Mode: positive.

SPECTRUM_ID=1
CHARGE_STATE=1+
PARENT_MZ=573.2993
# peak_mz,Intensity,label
147.0771,0.15,C5H11N2O3+
175.0831,0.20,C5H11N4O3+
175.1177,0.48,
185.1032,0.18,C7H13N4O2+
185.1219,0.09,
193.0953,0.10,
242.1530,0.04,C16H20NO+
254.1469,0.21,
286.1346,0.07,
298.9668,0.10,
300.1466,0.07,
311.1320,0.10,
317.1873,0.06,
342.2107,0.28,C14H32NO8+
359.2406,1.00,
360.9903,0.07,
374.9391,0.12,
381.0962,0.16,
388.2142,0.43,C11H30N7O8+ (C12H11NO lost)
392.9432,0.13,
402.2042,0.47,
410.2093,0.25,
440.0384,0.05,
458.8127,0.07,
461.4772,0.22,
462.3728,0.11,
474.9988,0.14,
479.9522,0.08,
481.2064,0.30,
481.9811,0.10,
482.9818,0.05,
492.1021,0.11,
509.9239,0.11,
541.0474,0.14,
555.2977,0.13,
555.3444,0.04,
END
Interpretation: Ion C23H41N8O9+, likely [M+H]+ of C23H40N8O9; structure open. A better scan would help confirm this. Retention 4.1 min.

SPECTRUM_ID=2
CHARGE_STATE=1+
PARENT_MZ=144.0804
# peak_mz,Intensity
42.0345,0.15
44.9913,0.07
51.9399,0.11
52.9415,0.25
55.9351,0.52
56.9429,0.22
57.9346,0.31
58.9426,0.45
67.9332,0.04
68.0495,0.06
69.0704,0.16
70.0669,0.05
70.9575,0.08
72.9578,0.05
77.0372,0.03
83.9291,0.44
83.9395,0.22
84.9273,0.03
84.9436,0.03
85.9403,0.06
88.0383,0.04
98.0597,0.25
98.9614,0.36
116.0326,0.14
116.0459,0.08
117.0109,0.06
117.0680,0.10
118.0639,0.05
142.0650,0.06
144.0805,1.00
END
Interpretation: Fragments with one fitting formula: 142.0650 C10H8N+, 69.0704 C5H9+, 42.0345 C2H4N+. Retention 4.6 min.

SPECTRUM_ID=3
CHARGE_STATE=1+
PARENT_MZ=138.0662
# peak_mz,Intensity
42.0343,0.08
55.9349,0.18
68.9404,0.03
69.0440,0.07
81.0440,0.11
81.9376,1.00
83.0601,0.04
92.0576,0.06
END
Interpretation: Composition C6H8N3O+; not identified further. A better scan would help confirm this. Much of the strong signal is not assigned to this ion. Retention 4.2 min.

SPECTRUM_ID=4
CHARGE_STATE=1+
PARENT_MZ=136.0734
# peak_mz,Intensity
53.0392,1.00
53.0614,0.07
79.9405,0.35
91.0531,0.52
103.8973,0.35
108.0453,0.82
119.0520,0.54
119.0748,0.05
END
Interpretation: Composition C6H11NNaO+; not identified further. This ion alone may not settle the call. Retention 4.8 min.

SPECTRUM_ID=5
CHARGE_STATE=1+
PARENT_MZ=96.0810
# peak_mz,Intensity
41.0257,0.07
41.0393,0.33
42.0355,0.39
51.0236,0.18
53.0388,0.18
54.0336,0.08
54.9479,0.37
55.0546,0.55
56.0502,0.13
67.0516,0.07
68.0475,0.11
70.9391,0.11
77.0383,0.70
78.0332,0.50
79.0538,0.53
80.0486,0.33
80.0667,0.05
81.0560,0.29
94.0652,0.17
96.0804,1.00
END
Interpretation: Best ion formula, uncertain: C6H10N+. This ion alone may not settle the call. Retention 4.8 min.

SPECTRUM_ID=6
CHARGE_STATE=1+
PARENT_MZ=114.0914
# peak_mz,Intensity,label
41.0393,0.33,C3H5+ (C3H7NO lost)
42.0343,0.03,C2H4N+ (C4H8O lost)
43.0185,0.02,
43.0550,0.36,C3H7+ (C3H5NO lost)
44.0140,0.61,CH2NO+ (C5H10 lost)
46.0295,0.02,
55.0184,0.13,C3H3O+ (C3H9N lost)
55.0548,0.36,C4H7+ (C2H5NO lost)
67.0547,0.08,C5H7+ (CH5NO lost)
68.0500,0.06,C4H6N+ (C2H6O lost)
69.0704,0.55,C5H9+ (CH3NO lost)
70.0654,0.03,C4H8N+ (C2H4O lost)
71.0494,0.03,C4H7O+ (C2H5N lost)
71.0857,0.03,C5H11+ (HNCO lost)
72.0810,0.06,C4H10N+ (C2H2O lost)
72.9374,0.03,
77.0388,0.06,
79.0545,0.46,C6H7+ (H2O + NH3 lost)
86.0602,0.04,C4H8NO+ (C2H4 lost)
86.0965,0.04,C5H12N+ (CO lost)
96.0809,0.25,C6H10N+ (H2O lost)
97.0648,0.07,C6H9O+ (NH3 lost)
114.0914,1.00,precursor
END
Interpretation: Tentatively Caprolactam, OC1=NCCCCC1 (C6H11NO, [M+H]+). Retention 4.8 min.
Chance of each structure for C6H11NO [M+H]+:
  Caprolactam, OC1=NCCCCC1, p=0.63
  Cyclohexanone oxime, ON=C1CCCCC1, p=0.03
  none of these, p=0.34

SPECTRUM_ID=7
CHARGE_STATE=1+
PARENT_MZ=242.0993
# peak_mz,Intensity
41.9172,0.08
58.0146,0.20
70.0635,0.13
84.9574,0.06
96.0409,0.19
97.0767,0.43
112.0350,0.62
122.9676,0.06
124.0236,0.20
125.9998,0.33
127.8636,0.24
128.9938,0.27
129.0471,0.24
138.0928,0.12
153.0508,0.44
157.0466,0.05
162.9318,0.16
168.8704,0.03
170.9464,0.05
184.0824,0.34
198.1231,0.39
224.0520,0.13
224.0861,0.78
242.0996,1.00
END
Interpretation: Best ion formula, uncertain: C9H17NNaO5+. Retention 4.0 min.

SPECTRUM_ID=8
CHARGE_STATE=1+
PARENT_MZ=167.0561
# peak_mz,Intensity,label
41.0384,0.07,C3H5+ (C3H2N4O2 lost)
42.0331,0.04,
43.0177,0.06,C2H3O+ (C4H4N4O lost)
55.0300,0.20,C2H3N2+ (C4H4N2O2 lost)
65.0387,0.04,
78.0443,0.08,
110.0346,1.00,C4H4N3O+ (C2H3NO lost)
110.9763,0.05,
118.9210,0.06,
120.0799,0.15,
120.9533,0.21,
121.0837,0.21,
122.0703,0.04,
126.0857,0.05,
136.0172,0.05,
136.9856,0.06,
139.1611,0.03,
148.8993,0.04,
148.9220,0.05,
148.9444,0.07,
150.0444,0.04,
167.0561,0.39,precursor
END
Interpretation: Tentatively 1-Methylxanthine, Cn1c(=O)[nH]c2nc[nH]c2c1=O (C6H6N4O2, [M+H]+). Retention 3.7 min.
Chance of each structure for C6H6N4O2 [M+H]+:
  1-Methylxanthine, Cn1c(=O)[nH]c2nc[nH]c2c1=O, p=0.58
  none of these, p=0.42

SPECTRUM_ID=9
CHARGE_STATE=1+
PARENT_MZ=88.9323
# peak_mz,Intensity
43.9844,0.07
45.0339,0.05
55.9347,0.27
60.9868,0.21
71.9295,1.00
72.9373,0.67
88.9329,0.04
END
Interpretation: Reads as inorganic or metal-containing ion. Retention 4.4 min.

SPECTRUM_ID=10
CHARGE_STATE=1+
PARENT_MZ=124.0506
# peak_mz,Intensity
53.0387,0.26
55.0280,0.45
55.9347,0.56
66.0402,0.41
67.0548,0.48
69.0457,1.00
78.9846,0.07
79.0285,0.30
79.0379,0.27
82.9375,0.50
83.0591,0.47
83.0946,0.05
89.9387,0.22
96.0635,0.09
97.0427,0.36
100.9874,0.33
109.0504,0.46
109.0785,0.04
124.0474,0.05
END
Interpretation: Ion C5H6N3O+, likely [M+H]+ of C5H5N3O; structure open. Much of the strong signal is not assigned to this ion. Retention 4.6 min.

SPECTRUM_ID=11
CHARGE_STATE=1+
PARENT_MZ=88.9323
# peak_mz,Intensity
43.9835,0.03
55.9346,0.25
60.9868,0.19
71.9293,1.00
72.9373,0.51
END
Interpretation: Reads as inorganic or metal-containing ion. Retention 5.0 min.

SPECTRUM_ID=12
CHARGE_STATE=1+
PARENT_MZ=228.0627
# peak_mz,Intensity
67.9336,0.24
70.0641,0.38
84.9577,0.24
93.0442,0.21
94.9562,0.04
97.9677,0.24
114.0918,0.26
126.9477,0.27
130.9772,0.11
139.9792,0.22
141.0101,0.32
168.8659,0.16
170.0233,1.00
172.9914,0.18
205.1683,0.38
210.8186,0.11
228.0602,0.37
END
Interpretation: Fragments with one fitting formula: 114.0918 C6H12NO+, 93.0442 C5H5N2+. Retention 4.9 min.

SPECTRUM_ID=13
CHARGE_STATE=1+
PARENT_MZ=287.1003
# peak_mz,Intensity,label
51.0224,0.03,C4H3+
70.0651,0.03,C4H8N+
123.0527,0.56,C4H8N2NaO+ (C9H8O3 lost)
124.0397,0.02,C6H6NO2+ (C7H10NNaO2 lost)
149.0061,0.03,
150.9809,0.05,
151.0485,0.36,C5H8N2NaO2+ (C8H8O2 lost)
152.0316,0.25,C5H7NNaO3+ (C8H9NO lost)
159.0409,0.07,C8H8NaO2+ (C5H8N2O2 lost)
164.8716,0.21,
165.8744,0.12,
169.0575,0.26,C5H10N2NaO3+ (C8H6O lost)
179.0132,0.02,
181.8665,0.03,
184.8586,0.03,
227.0871,0.04,
240.9220,0.03,
241.0927,0.07,
242.0763,0.11,
249.9940,0.02,
268.8710,0.02,
270.0750,0.34,
287.0987,1.00,precursor
END
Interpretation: Likely Phenylacetylglutamine, NC(=O)CCC(NC(=O)Cc1ccccc1)C(=O)O (C13H16N2O4, [M+Na]+). Likely class: Carboxylic acids and derivatives. This ion alone may not settle the call. Retention 5.1 min.

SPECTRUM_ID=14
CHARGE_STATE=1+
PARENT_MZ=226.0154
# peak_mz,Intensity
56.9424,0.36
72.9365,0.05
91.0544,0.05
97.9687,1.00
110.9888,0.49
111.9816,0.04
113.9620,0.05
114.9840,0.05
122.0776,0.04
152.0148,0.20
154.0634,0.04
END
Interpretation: Reads as inorganic or metal-containing ion. Retention 5.1 min.

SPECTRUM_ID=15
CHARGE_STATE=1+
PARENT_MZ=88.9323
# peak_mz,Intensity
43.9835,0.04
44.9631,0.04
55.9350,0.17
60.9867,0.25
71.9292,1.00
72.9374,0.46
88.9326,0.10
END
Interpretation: Reads as inorganic or metal-containing ion. Retention 3.7 min.

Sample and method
Organism or sample type: Homo sapiens
Mass spectrometer: 6545 Q-TOF LC/MS
Project: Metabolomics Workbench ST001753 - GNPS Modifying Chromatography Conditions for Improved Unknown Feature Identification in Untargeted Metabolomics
